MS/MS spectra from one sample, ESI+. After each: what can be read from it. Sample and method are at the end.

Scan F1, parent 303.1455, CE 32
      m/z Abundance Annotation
  156.077       100 C6H10N3O2+
  110.072        47 C5H8N3+
  303.145        24 C15H19N4O3+ precursor
  285.135        20 C15H17N4O2+ (H2O lost)
  120.081        18 C8H10N+
  166.061         6 C7H8N3O2+
  257.139         5 C14H17N4O+ (CH2O2 lost)
  212.118         5 C13H14N3+ (C2H5NO3 lost)
  268.107         4
-> [M+H]+ of C15H18N4O3; a weak lead is Phe-his, NC(Cc1ccccc1)C(=O)NC(Cc1cnc[nH]1)C(=O)O or something close to it. Likely class: Carboxylic acids and derivatives. RT 1.5 min.
Chance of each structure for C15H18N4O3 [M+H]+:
  69% Phe-his, NC(Cc1ccccc1)C(=O)NC(Cc1cnc[nH]1)C(=O)O
  5% NC(Cc1ccccc1)C(=O)C(c1cnc[nH]1)C(N)C(=O)O
  26% none of these

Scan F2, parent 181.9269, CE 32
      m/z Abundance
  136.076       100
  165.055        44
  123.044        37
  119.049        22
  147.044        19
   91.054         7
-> Unassigned. The spectrum may be mixed. RT 1.6 min.

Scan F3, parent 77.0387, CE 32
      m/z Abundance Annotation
   51.023       100 C4H3+ (C2H2 lost)
   77.039        37 C6H5+ precursor
   53.039        18
   50.016        11  C4H2+•
   51.288         5
-> Ion formula C6H5+; adduct and structure open. RT 1.6 min.

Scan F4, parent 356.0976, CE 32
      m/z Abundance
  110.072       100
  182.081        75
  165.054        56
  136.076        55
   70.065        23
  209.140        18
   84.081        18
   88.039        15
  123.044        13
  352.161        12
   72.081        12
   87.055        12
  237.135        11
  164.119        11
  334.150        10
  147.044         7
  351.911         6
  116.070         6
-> Fragments with one fitting formula: 136.076 C8H10NO+, 123.044 C7H7O2+, 116.070 C5H10NO2+, 110.072 C5H8N3+, 88.039 C3H6NO2+, 87.055 C3H7N2O+, 84.081 C5H10N+, 72.081 C4H10N+, 70.065 C4H8N+. Often a marker: 136.076 (tyrosine immonium), 110.072 (histidine immonium), 84.081 (lysine or pipecolate immonium); isomers are possible. The spectrum may be mixed. RT 1.6 min.

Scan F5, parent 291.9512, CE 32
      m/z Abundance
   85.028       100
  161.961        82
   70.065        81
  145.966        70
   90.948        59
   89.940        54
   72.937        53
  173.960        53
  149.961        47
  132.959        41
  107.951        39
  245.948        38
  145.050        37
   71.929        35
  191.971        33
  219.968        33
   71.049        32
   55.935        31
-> Reads as inorganic or metal-containing ion. RT 1.5 min.

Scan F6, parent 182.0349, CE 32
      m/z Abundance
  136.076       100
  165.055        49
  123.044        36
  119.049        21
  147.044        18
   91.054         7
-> Fragments with one fitting formula: 91.054 C7H7+. The spectrum may be mixed. RT 1.6 min.

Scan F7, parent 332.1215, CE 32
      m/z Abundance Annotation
  332.122       100 C14H19N3NaO5+ precursor
  169.058        27 C5H10N2NaO3+
  151.048        17 C5H8N2NaO2+
  152.032        11 C5H7NNaO3+
  158.058         4 C8H9NNaO+
  180.027         4 C6H7NNaO4+
  298.069         4
  315.096         4 C14H16N2NaO5+ (NH3 lost)
  123.053         3 C4H8N2NaO+
  204.064         2 C9H11NNaO3+
-> Likely tyrosylglutamine, NC(=O)CCC(NC(=O)C(N)Cc1ccc(O)cc1)C(=O)O or a close isomer (C14H19N3O5, [M+Na]+). RT 1.5 min.
Chance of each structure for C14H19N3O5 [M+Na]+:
  74% tyrosylglutamine, NC(=O)CCC(NC(=O)C(N)Cc1ccc(O)cc1)C(=O)O
  26% none of these

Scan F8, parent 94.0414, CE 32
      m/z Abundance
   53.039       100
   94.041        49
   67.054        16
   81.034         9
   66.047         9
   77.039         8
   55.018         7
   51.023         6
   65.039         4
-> Fragments with one fitting formula: 81.034 C5H5O+, 77.039 C6H5+, 55.018 C3H3O+, 53.039 C4H5+, 51.023 C4H3+. RT 1.6 min.

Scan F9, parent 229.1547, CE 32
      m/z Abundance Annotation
  229.155       100 C11H21N2O3+ precursor
  142.086        13 C7H12NO2+ (C4H9NO lost)
  155.974         6
  201.979         5
   70.065         5  C4H8N+
  183.969         2
  124.076         2 C7H10NO+
   84.044         2 C4H6NO+
   60.081         2 C3H10N+
  173.986         1
  210.989         1
  170.080         1
  114.055         1 C5H8NO2+
   58.065         1  C3H8N+
  219.991         1
   72.937         1
-> Best ion formula, uncertain: C11H21N2O3+. Likely class: Carboxylic acids and derivatives. RT 1.4 min.

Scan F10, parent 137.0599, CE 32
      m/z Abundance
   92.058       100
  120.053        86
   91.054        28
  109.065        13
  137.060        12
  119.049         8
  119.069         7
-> Ion C8H9O2+, likely [M+H]+ of C8H8O2; structure open. Some main peaks are unassigned, so the spectrum may be mixed. The spectrum may be mixed. RT 1.6 min.

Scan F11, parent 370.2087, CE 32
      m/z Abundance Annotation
  156.077       100 C6H10N3O2+
  110.071        30 C5H8N3+
  187.144        21 C9H19N2O2+
  370.208        20 C16H28N5O5+ precursor
   86.096         5 C5H12N+
  101.071         4 C4H9N2O+
-> [M+H]+ of C16H27N5O5; a weak lead is CC(C)CC(N)C(=O)NC(C(=O)NC(Cc1cnc[nH]1)C(=O)O)C(C)O or something close to it. RT 1.5 min.

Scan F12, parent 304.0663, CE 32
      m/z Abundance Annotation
  130.050       100 C5H8NO3+
   84.045        24 C4H6NO+
-> Best ion formula, uncertain: C11H14NO9+. RT 1.4 min.

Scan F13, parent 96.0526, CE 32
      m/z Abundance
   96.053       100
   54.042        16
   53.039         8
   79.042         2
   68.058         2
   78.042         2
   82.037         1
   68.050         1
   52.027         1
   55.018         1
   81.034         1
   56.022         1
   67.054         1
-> Ion formula C6H7O+; adduct and structure open. What was isolated is the M+1 isotope of that ion. RT 1.6 min.

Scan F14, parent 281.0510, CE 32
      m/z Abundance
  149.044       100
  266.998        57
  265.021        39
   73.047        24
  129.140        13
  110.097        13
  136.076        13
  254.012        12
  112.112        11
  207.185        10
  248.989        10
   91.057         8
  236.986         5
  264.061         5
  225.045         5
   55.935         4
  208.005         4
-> Reads as siloxane background ion. The spectrum may be mixed. RT 1.5 min.

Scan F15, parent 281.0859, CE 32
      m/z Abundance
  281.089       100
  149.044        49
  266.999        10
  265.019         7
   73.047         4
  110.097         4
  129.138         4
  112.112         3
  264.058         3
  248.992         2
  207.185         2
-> Ranked ion formulas (unconfirmed): C9H14N4NaO5+ (37% of fragment height). Precursor loses C5H8O4 to 149.044. The spectrum may be mixed. RT 1.5 min.

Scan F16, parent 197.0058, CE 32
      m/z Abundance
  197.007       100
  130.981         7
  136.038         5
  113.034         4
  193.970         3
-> Ion formula C6H6NaO6+; adduct and structure open. This ion alone may not settle the call. RT 1.4 min.

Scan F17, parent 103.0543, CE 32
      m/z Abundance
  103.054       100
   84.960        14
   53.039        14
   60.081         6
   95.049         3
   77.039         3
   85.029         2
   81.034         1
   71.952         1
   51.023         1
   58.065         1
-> Ion formula C8H7+; adduct and structure open. RT 1.6 min.

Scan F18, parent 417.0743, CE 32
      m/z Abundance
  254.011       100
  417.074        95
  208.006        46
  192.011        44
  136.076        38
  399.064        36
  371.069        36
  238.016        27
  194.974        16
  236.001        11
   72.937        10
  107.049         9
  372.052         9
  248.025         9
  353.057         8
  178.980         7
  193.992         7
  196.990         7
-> Likely iron adduct ion: FeC18H21N2O6+. RT 1.6 min.

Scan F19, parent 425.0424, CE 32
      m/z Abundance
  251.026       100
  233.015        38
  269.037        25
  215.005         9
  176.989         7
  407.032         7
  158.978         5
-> Ranked ion formulas (unconfirmed): C11H13N4O14+ (93% of fragment height); C21H14O8P+ (93% of fragment height). Top candidate: [M+H]+ of C11H12N4O14. If C11H13N4O14+: fragments: 407.032 C11H11N4O13+, 269.037 C5H9N4O9+, 251.026 C5H7N4O8+, 233.015 C5H5N4O7+, 215.005 C5H3N4O6+. RT 1.4 min.

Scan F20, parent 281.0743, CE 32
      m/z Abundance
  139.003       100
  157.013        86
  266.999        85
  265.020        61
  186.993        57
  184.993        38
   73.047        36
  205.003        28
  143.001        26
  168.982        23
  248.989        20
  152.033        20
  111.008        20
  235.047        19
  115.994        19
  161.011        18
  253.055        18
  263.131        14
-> Ion formula C10H14N2NaO6+; adduct and structure open. This ion alone may not settle the call. RT 1.5 min.

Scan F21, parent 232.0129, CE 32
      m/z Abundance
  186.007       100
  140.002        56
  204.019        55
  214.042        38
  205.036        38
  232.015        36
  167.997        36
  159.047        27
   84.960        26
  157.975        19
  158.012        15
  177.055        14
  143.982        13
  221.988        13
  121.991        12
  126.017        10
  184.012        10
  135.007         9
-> Likely calcium adduct ion: CaC6H10NO6+. This scan alone may not settle the call. The spectrum may be mixed. RT 1.5 min.

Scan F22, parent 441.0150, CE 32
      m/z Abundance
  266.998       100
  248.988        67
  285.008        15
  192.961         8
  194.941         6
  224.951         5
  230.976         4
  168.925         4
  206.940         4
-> Reads as inorganic or metal-containing ion. RT 1.4 min.

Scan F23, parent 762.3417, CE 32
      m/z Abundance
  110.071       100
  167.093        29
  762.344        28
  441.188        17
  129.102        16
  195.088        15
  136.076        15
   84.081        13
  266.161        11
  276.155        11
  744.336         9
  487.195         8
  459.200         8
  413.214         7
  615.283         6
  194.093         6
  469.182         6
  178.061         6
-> Fragments with one fitting formula: 167.093 C7H11N4O+, 136.076 C8H10NO+, 129.102 C6H13N2O+, 110.071 C5H8N3+, 84.081 C5H10N+. Often a marker: 136.076 (tyrosine immonium), 110.071 (histidine immonium); isomers are possible. RT 1.6 min.

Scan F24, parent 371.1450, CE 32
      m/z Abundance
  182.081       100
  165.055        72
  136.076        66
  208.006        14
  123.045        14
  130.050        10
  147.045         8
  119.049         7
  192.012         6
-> Fragments with one fitting formula: 136.076 C8H10NO+, 130.050 C5H8NO3+, 123.045 C7H7O2+. Often a marker: 136.076 (tyrosine immonium); isomers are possible. RT 1.6 min.

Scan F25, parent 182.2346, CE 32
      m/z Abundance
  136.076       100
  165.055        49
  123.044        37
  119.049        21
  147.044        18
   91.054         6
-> No annotation. The spectrum may be mixed. RT 1.6 min.

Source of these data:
MS platform: Thermo Q Exactive HF-X Orbitrap
Sample: run type: pooled QC; material: Seminal plasma; chromatography: Reversed phase; Acquity UPLC HSS T3 C18 (100 x 2.1mm, 1.8um)
Data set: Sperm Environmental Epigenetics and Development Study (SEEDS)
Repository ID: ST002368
